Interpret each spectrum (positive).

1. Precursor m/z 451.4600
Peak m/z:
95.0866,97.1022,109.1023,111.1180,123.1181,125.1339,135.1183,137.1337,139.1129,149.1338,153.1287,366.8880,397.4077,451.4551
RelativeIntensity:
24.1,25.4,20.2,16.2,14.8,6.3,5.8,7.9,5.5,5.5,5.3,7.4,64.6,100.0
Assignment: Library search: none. No formula scored well. By mass alone: 149.1338 C11H17+, 137.1337 C10H17+, 135.1183 C10H15+, 125.1339 C9H17+, 123.1181 C9H15+, 111.1180 C8H15+, 109.1023 C8H13+, 97.1022 C7H13+, 95.0866 C7H11+. Eluted at 70.8 min.

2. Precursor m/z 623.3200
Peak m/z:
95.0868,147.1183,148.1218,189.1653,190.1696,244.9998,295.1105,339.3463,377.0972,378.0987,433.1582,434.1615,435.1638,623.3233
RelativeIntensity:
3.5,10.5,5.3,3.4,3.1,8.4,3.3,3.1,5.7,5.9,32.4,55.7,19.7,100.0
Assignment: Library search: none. No formula scored well. By mass alone: 147.1183 C11H15+, 95.0868 C7H11+. Eluted at 71.1 min.

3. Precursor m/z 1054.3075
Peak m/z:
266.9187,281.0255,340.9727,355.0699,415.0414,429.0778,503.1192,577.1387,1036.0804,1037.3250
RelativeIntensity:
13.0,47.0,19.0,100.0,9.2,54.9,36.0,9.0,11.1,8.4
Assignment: Reads as siloxane background ion. A better scan would help confirm this. Confidence 0.93. Eluted at 72.0 min.

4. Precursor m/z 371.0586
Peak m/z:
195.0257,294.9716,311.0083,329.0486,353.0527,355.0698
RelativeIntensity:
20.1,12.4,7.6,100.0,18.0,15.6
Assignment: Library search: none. No formula scored well. Mass differences fit C2H2O to 329.0486, C6H8O6 to 195.0257. Eluted at 87.8 min.

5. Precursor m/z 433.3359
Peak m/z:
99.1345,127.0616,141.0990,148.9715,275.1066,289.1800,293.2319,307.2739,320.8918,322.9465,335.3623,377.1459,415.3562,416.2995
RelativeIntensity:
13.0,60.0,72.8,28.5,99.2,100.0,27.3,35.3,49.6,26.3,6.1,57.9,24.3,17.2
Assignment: Best ion formula, uncertain: C27H45O4+. Much of the strong signal is not assigned to this ion. Eluted at 78.5 min.

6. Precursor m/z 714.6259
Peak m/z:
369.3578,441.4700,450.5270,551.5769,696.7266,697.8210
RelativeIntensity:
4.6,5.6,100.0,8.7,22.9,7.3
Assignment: Best ion formula, uncertain: C49H80NO2+. Eluted at 75.0 min.

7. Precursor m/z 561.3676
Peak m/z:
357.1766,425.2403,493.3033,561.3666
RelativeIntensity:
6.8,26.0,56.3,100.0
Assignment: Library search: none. No formula scored well. Mass differences fit C5H8 to 493.3033. Eluted at 71.2 min.

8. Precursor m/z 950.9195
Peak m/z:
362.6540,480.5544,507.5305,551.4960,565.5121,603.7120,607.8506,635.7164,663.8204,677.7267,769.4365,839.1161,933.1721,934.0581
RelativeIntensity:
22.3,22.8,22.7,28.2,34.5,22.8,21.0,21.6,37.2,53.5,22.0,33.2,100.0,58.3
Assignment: Best ion formula, uncertain: C60H120NO6+. Eluted at 76.1 min.

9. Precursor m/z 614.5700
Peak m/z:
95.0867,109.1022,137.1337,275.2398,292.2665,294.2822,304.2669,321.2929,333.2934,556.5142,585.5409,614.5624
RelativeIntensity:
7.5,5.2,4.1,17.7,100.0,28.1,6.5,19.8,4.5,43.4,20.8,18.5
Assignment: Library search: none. No formula scored well. By mass alone: 109.1022 C8H13+, 95.0867 C7H11+. Eluted at 72.4 min.

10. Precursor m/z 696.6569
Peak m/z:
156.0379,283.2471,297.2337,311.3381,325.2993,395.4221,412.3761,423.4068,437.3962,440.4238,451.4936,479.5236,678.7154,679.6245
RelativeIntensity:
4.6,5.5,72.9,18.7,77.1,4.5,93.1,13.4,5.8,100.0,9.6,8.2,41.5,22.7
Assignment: Composition C43H86NO5+; not identified further. Eluted at 70.7 min.

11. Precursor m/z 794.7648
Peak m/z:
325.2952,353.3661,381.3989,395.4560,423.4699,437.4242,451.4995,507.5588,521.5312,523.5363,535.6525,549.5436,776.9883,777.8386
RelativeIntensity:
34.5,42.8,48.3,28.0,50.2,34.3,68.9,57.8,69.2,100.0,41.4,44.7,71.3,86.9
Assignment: Best ion formula, uncertain: C50H100NO5+. Eluted at 73.8 min.

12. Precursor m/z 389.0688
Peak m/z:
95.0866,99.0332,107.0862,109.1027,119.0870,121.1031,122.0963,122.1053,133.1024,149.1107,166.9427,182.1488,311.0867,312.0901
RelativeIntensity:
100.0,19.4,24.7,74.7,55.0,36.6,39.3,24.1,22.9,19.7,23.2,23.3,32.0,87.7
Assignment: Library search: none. No formula scored well. By mass alone: 133.1024 C10H13+, 121.1031 C9H13+, 119.0870 C9H11+, 109.1027 C8H13+, 107.0862 C8H11+, 95.0866 C7H11+. Eluted at 71.8 min.

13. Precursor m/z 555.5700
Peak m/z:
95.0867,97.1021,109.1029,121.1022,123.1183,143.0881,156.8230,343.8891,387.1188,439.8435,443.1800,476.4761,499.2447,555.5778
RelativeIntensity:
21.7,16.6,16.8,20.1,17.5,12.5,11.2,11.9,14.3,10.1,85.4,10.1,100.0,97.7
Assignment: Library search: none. No formula scored well. By mass alone: 143.0881 C11H11+, 123.1183 C9H15+, 121.1022 C9H13+, 109.1029 C8H13+, 97.1021 C7H13+, 95.0867 C7H11+. Eluted at 71.9 min.

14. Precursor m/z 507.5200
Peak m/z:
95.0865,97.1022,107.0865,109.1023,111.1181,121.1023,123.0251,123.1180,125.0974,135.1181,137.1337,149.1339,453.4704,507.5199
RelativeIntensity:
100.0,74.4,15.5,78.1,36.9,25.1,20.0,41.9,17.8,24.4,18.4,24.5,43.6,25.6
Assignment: Best ion formula, uncertain: C34H67O2+. Confidence 0.78. Eluted at 75.0 min.
Fragment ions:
507.5199: precursor
453.4704: C30H61O2+
149.1339: C11H17+
137.1337: C10H17+
135.1181: C10H15+
125.0974: C8H13O+
123.1180: C9H15+
121.1023: C9H13+
111.1181: C8H15+
109.1023: C8H13+
107.0865: C8H11+
97.1022: C7H13+
95.0865: C7H11+

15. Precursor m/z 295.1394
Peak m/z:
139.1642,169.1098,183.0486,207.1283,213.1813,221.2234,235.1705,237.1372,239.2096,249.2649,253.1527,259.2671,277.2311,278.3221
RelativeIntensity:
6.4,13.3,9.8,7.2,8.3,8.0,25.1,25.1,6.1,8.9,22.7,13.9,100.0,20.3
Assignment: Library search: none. No formula scored well. Eluted at 84.4 min.

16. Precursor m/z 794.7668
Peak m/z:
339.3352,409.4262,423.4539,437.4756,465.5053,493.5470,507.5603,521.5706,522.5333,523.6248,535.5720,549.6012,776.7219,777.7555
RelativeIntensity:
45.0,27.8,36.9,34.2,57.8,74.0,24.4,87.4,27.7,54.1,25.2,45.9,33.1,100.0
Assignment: Best ion formula, uncertain: C50H100NO5+. Eluted at 72.7 min.

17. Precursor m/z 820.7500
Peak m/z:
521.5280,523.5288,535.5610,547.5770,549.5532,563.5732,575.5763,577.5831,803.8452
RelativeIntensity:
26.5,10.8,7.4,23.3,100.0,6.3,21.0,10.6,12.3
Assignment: Best ion formula, uncertain: C51H98NO6+. Class: Glycerolipids. A better scan would help confirm this. Confidence 0.90. Eluted at 73.5 min.

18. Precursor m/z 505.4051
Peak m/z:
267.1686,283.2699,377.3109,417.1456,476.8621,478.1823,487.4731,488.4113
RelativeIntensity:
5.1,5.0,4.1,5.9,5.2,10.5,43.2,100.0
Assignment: Best ion formula, uncertain: C30H53N2O4+. Much of the strong signal is not assigned to this ion. Eluted at 78.7 min.

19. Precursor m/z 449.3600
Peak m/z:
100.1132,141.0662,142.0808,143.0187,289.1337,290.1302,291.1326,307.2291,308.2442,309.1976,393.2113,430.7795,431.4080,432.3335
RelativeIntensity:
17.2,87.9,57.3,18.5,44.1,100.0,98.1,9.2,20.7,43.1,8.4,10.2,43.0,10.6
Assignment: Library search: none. No formula scored well. Mass differences fit NH3 to 432.3335. By mass alone: 100.1132 C6H14N+. Eluted at 85.2 min.

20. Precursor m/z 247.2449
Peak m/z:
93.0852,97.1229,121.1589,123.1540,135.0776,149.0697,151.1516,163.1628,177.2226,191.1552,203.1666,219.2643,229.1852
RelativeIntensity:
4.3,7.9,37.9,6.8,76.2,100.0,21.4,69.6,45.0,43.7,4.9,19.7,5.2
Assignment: Composition C18H31+; not identified further. A better scan would help confirm this. Much of the strong signal is not assigned to this ion. Eluted at 77.9 min.

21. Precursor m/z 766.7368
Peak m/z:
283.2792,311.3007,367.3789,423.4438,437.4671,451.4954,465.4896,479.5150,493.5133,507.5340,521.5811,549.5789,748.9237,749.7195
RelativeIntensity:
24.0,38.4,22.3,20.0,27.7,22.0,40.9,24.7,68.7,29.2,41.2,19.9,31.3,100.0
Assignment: Best ion formula, uncertain: C48H96NO5+. Eluted at 71.9 min.

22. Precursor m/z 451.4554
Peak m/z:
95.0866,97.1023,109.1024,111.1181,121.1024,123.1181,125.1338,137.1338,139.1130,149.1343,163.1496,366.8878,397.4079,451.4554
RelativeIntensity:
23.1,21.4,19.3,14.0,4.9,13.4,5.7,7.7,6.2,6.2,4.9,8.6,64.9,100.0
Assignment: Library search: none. Tentative formulas, best first: C30H59O2+ (95% of fragment height). Assuming C30H59O2+: main product ions: 397.4079 C26H53O2+, 163.1496 C12H19+, 149.1343 C11H17+, 139.1130 C9H15O+, 137.1338 C10H17+, 125.1338 C9H17+, 123.1181 C9H15+, 121.1024 C9H13+, 111.1181 C8H15+, 109.1024 C8H13+, 97.1023 C7H13+, 95.0866 C7H11+. Eluted at 72.7 min.

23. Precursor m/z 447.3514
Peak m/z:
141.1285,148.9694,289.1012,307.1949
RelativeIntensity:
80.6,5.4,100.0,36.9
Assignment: Best ion formula, uncertain: C28H47O4+. Confidence 0.51. Eluted at 75.8 min.
Fragment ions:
307.1949: C18H27O4+
141.1285: C9H17O+
Possible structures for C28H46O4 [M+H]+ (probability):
2,5-bis(3,7-dimethyloctoxy)terephthalaldehyde, CC(C)CCCC(C)CCOc1cc(C=O)c(OCCC(C)CCCC(C)C)cc1C=O 10%
other 90%

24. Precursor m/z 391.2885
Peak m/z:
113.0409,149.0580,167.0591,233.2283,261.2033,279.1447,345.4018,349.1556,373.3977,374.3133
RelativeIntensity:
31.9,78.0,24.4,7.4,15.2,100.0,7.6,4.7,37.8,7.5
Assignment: Best ion formula, uncertain: C24H39O4+. Much of the strong signal is not assigned to this ion. Eluted at 85.7 min.

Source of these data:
Species: Mus musculus
Acquired on: LTQ Orbitrap Velos
Study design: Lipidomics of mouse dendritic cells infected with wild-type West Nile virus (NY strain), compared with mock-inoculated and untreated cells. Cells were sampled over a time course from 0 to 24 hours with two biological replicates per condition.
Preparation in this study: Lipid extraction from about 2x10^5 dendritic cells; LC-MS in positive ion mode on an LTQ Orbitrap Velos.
Sample metadata: material: dendritic cells; method: lipidomics, positive mode, LTQ Orbitrap Velos; treatment: mock inoculum; time: 4 h
Dataset: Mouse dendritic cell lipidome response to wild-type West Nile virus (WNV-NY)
Tags: omics, proteomics, West Nile virus
